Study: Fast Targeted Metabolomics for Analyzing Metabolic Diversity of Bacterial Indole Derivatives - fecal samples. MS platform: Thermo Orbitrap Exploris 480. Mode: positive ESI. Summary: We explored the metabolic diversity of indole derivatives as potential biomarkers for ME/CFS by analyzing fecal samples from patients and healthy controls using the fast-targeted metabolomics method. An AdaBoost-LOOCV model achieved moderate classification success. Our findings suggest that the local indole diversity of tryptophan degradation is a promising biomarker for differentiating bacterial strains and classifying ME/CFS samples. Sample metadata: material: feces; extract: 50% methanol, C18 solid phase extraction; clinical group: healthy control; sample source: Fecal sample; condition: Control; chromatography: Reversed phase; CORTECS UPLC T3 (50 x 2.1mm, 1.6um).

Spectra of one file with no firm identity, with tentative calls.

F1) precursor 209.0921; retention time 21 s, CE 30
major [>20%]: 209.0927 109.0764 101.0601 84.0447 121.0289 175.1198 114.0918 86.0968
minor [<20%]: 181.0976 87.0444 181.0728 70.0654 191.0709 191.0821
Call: Likely formula C10H12N2O3 ([M+H]+, ion C10H13N2O3+). Confidence 0.80.
Fragment ions: m/z 70.0654 C4H8N+; m/z 84.0447 C4H6NO+; m/z 87.0444 C4H7O2+; m/z 101.0601 C5H9O2+; m/z 109.0764 C6H9N2+; m/z 121.0289 C7H5O2+ (C3H8N2O lost); m/z 181.0976 C9H13N2O2+ (CO lost); m/z 191.0821 C10H11N2O2+ (H2O lost); m/z 209.0927 precursor

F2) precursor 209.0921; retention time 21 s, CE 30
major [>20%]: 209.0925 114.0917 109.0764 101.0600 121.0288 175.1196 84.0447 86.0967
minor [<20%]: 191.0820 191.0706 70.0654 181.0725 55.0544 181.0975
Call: Likely formula C10H12N2O3 ([M+H]+, ion C10H13N2O3+). Confidence 0.80.
Fragment ions: m/z 55.0544 C4H7+; m/z 70.0654 C4H8N+; m/z 84.0447 C4H6NO+; m/z 101.0600 C5H9O2+; m/z 109.0764 C6H9N2+; m/z 121.0288 C7H5O2+ (C3H8N2O lost); m/z 181.0975 C9H13N2O2+ (CO lost); m/z 191.0820 C10H11N2O2+ (H2O lost); m/z 209.0925 precursor

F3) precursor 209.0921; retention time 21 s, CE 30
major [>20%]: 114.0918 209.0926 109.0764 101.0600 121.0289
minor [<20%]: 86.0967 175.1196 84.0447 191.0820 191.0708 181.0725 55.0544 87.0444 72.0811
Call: Likely formula C10H12N2O3 ([M+H]+, ion C10H13N2O3+).

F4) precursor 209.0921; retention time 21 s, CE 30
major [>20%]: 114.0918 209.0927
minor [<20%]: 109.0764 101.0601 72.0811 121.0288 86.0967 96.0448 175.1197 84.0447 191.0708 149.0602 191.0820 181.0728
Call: Likely formula C10H12N2O3 ([M+H]+, ion C10H13N2O3+).

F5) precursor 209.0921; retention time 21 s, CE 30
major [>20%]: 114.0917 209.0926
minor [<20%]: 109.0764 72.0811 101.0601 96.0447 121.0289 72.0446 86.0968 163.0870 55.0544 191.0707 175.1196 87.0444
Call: Likely formula C10H12N2O3 ([M+H]+, ion C10H13N2O3+).

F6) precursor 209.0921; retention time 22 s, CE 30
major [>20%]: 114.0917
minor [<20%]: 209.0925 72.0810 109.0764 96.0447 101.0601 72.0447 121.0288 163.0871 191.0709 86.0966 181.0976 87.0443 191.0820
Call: Likely formula C10H12N2O3 ([M+H]+, ion C10H13N2O3+).

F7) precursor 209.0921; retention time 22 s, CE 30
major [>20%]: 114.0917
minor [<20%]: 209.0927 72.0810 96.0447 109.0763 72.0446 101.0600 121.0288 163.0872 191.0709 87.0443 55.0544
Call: Likely formula C10H12N2O3 ([M+H]+, ion C10H13N2O3+).

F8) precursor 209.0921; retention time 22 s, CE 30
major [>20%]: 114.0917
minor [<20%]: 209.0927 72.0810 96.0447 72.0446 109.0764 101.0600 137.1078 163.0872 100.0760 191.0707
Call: Likely formula C10H12N2O3 ([M+H]+, ion C10H13N2O3+).
